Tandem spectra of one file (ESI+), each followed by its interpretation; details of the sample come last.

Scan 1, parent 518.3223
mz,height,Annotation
104.1076,95,C5H14NO+
105.1110,3,
121.0987,3,
146.9820,18,C2H5NaO4P+
184.0732,4,
239.8087,3,
241.7999,3,
288.8572,3,
313.2729,5,C19H37O3+
445.1803,3,
457.2317,3,
458.2347,10,
459.2469,93,C21H41NaO7P+ loss of C3H9N
460.2499,5,
472.5030,3,
474.7305,3,
478.1117,3,
518.3199,100,precursor
-> Tentatively the lipid LPC 16:0 (C24H50NO7P, [M+Na]+).

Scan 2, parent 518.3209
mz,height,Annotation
104.1077,84,C5H14NO+
146.9820,18,C2H5NaO4P+
156.0443,3,
173.1634,3,
175.7999,3,
200.1706,3,
279.8426,3,
306.3743,3,
307.1532,3,
313.2729,14,C19H37O3+
314.7466,3,
372.0685,3,
442.4976,3,
458.2347,13,
459.2471,100,C21H41NaO7P+ loss of C3H9N
460.2505,5,
491.1414,3,
518.3205,55,precursor
-> Tentatively the lipid LPC 16:0 (C24H50NO7P, [M+Na]+).

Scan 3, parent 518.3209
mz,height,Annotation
104.1078,70,C5H14NO+
105.1110,3,
133.0638,3,
136.9880,3,
146.9822,28,C2H5NaO4P+
236.9034,3,
243.1379,3,
247.1880,3,
270.8741,3,
313.2732,6,C19H37O3+
415.2364,3,
458.2351,12,
459.2478,100,C21H41NaO7P+ loss of C3H9N
462.2079,3,
491.2330,4,
491.6800,3,
493.6827,3,
518.3210,64,precursor
-> Tentatively the lipid LPC 16:0 (C24H50NO7P, [M+Na]+).

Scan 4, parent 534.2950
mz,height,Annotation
104.1077,96,C5H14NO+
192.9889,8,
207.7685,7,
233.0157,8,
243.2055,7,
249.7176,7,
249.7726,7,
296.2606,8,
303.0945,7,
342.6505,7,
358.1916,7,C16H34KNO3P+
375.4633,7,
433.8343,7,
449.8390,7,
475.2207,38,C21H41KO7P+ loss of C3H9N
483.9013,7,
529.4620,7,
534.2945,100,precursor
-> Tentatively the lipid LPC 16:0 (C24H50NO7P, [M+K]+).

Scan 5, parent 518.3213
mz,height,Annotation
104.1077,99,C5H14NO+
110.9775,3,
146.9821,27,C2H5NaO4P+
182.8902,3,
184.0735,4,
200.9557,3,
216.0609,3,
232.1958,3,
281.7497,3,
286.9385,3,
302.9913,3,
313.2733,5,C19H37O3+
394.2189,3,
458.2350,11,
459.2473,100,C21H41NaO7P+ loss of C3H9N
460.2505,4,
509.8193,3,
518.3204,64,precursor
-> Likely the lipid LPC 16:0 (C24H50NO7P, [M+Na]+).

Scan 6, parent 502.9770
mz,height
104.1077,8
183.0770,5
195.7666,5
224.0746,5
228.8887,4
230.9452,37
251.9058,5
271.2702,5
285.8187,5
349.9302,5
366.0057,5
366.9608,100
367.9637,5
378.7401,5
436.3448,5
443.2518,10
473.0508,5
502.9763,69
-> Reads as inorganic or metal-containing ion.

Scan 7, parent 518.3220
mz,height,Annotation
100.1263,7,
104.1076,81,C5H14NO+
109.0329,6,
125.0243,7,C6H5O3+
143.0269,6,
146.9820,23,C2H5NaO4P+
223.8012,6,
223.8153,6,
249.7356,6,
305.3413,6,
313.2729,8,C19H37O3+
331.1070,6,
425.1034,8,
426.7422,6,
459.2469,84,C21H41NaO7P+ loss of C3H9N
491.1268,8,
516.2117,7,
518.3203,100,precursor
-> Tentatively the lipid LPC 16:0 (C24H50NO7P, [M+Na]+).

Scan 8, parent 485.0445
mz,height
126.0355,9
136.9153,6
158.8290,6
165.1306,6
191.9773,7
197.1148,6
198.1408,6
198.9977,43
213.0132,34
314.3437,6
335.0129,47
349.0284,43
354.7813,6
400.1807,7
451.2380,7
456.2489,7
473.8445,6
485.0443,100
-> Tentative formulas, best first: C16H22ClN2O9S2+ (54% of fragment height).

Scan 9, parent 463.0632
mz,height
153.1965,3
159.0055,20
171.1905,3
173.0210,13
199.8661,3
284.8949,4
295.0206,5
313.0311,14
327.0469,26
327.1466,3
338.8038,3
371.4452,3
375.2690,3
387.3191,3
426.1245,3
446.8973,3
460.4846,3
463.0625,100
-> Tentative formulas, best first: C17H20O13P+ (42% of fragment height).

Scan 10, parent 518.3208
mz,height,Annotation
104.1077,100,C5H14NO+
105.1110,5,
146.9822,16,C2H5NaO4P+
184.0734,8,
188.9913,4,
221.1507,4,C12H22NaO2+
232.0089,5,
241.2017,4,
318.2416,5,
366.0505,4,
422.2267,5,C17H38NNaO7P+ loss of C7H12
437.9720,5,
458.2350,18,
459.2472,69,C21H41NaO7P+ loss of C3H9N
460.2508,6,
468.8812,4,
476.0327,5,
518.3204,83,precursor
-> Likely the lipid LPC 16:0 (C24H50NO7P, [M+Na]+).

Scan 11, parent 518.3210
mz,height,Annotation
104.1076,72,C5H14NO+
105.1109,3,
146.9820,16,C2H5NaO4P+
156.8133,2,
184.0733,3,
189.0271,3,
199.1155,3,
267.1660,3,
313.2731,3,
319.8418,3,
332.4100,3,
375.7607,3,
458.2347,16,
459.2469,67,C21H41NaO7P+ loss of C3H9N
460.2498,9,
481.2538,2,
503.5661,2,
518.3201,100,precursor
-> Tentative composition C24H50NNaO7P+. The call may need more than this one scan.

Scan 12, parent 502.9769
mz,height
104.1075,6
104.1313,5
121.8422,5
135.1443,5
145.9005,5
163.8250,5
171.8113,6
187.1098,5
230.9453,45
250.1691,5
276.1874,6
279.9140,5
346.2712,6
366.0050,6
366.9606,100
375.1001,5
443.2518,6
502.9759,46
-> Reads as inorganic or metal-containing ion.

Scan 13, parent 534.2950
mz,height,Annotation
104.1078,92,C5H14NO+
106.8465,6,
107.0260,6,
125.1501,7,
145.0965,6,
289.9033,7,
373.2113,6,
399.2088,7,
408.1298,7,
450.3495,6,
453.4247,7,
459.0943,7,
459.1497,7,
474.2089,9,
475.2210,73,C21H41KO7P+ loss of C3H9N
487.3817,7,
504.8143,8,
534.2946,100,precursor
-> Tentatively the lipid LPC 16:0 (C24H50NO7P, [M+K]+).

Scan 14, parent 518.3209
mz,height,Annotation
104.1077,99,C5H14NO+
105.1111,7,
145.1729,2,
146.9821,27,C2H5NaO4P+
184.0734,10,
313.2732,16,C19H37O3+
355.0647,2,
357.3040,2,
366.1352,2,
415.2211,3,
417.7243,3,
458.2347,14,
459.2265,3,
459.2472,82,C21H41NaO7P+ loss of C3H9N
460.2505,11,
480.1936,3,
480.8067,2,
518.3206,100,precursor
-> Tentatively the lipid LPC 16:0 (C24H50NO7P, [M+Na]+).

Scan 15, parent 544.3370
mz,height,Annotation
104.1077,29,C5H14NO+
146.9822,10,C2H5NaO4P+
184.2024,5,
201.1034,5,
229.9655,6,
273.0388,8,
315.7714,5,
316.7019,5,
320.2629,5,
338.6842,5,
339.2884,6,C21H39O3+
376.4538,5,
409.0543,7,
467.7075,5,
473.3242,5,
485.2627,58,C23H43NaO7P+ loss of C3H9N
491.7221,5,
544.3361,100,precursor
-> Likely the lipid LPC 18:1 (C26H52NO7P, [M+Na]+).

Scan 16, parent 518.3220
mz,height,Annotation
104.1076,92,C5H14NO+
105.1109,2,
146.9820,20,C2H5NaO4P+
184.0732,2,
313.2728,3,
458.2347,20,
459.2248,2,
459.2469,100,C21H41NaO7P+ loss of C3H9N
460.2503,7,
518.3202,67,precursor
-> Likely the lipid LPC 16:0 (C24H50NO7P, [M+Na]+).

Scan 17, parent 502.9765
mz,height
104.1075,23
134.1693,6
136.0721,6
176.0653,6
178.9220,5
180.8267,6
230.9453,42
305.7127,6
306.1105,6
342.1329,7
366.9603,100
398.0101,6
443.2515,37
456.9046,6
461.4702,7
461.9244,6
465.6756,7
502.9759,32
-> Reads as inorganic or metal-containing ion.

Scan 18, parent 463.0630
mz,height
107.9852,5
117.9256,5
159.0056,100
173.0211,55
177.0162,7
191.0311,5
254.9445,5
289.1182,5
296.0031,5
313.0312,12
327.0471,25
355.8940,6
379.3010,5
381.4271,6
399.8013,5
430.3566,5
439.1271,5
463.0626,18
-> Tentative formulas, best first: C22H16NaO10+ (49% of fragment height).

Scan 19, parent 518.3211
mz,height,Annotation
104.1077,81,C5H14NO+
105.1110,2,
115.8524,3,
142.9257,2,
146.9821,20,C2H5NaO4P+
183.2261,2,
184.0733,9,
204.7957,2,
313.2728,4,
357.7291,3,
387.7174,3,
399.4423,3,
458.2346,15,
459.2472,100,C21H41NaO7P+ loss of C3H9N
460.2506,5,
495.8321,3,
500.6960,3,
518.3203,99,precursor
-> Tentatively the lipid LPC 16:0 (C24H50NO7P, [M+Na]+).

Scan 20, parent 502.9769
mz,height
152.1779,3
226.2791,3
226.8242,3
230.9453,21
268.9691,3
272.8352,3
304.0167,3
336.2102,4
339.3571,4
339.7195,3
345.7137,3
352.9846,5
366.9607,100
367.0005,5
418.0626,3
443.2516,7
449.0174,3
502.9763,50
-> Reads as inorganic or metal-containing ion.

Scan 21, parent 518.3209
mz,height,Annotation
104.1076,80,C5H14NO+
105.1111,2,
131.9049,2,
146.9821,23,C2H5NaO4P+
184.0732,3,
258.7486,2,
281.0951,2,
310.1864,2,
313.2728,8,C19H37O3+
340.0634,2,
342.2010,2,
436.4591,2,
447.1293,2,
458.2343,4,
459.2469,92,C21H41NaO7P+ loss of C3H9N
460.2504,12,
491.1295,2,
518.3204,100,precursor
-> Likely the lipid LPC 16:0 (C24H50NO7P, [M+Na]+).

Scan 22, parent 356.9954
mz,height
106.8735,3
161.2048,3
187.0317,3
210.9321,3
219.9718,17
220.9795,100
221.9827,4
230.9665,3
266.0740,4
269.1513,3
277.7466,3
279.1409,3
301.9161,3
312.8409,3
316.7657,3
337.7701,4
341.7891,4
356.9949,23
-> Reads as inorganic or metal-containing ion.

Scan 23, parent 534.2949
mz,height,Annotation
104.1077,100,C5H14NO+
119.9506,5,
125.0969,5,C8H13O+
131.8832,5,
229.1277,5,
292.2723,5,
293.3309,5,
295.0893,5,
319.8983,6,
321.3753,6,
333.7620,5,
409.3055,5,
430.2898,5,
455.8990,5,
475.2211,18,C21H41KO7P+ loss of C3H9N
480.8812,5,
503.8153,5,
534.2941,27,precursor
-> Tentatively the lipid LPC 16:0 (C24H50NO7P, [M+K]+).

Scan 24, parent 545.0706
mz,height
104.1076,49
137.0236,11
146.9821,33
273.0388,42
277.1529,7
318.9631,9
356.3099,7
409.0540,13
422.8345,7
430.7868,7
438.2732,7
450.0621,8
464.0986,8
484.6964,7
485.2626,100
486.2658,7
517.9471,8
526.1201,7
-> Tentative composition C28H17O12+. Some main peaks are unassigned, so the spectrum may be mixed.

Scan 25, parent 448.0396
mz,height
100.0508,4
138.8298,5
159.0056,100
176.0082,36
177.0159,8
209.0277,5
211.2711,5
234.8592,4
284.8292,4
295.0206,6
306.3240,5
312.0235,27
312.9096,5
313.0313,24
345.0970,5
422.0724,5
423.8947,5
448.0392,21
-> Tentative formulas, best first: C12H20NO13P2+ (58% of fragment height).

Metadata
Source: Bathymodiolus puteoserpentis
Method: AP-MALDI imaging, DHB matrix, positive mode
Study: MetaboLights MTBLS805 - GNPS Spatial metabolomics of in situ, host-microbe interactions (On-tissue MALDI imaging MS/MS assay)
Accession: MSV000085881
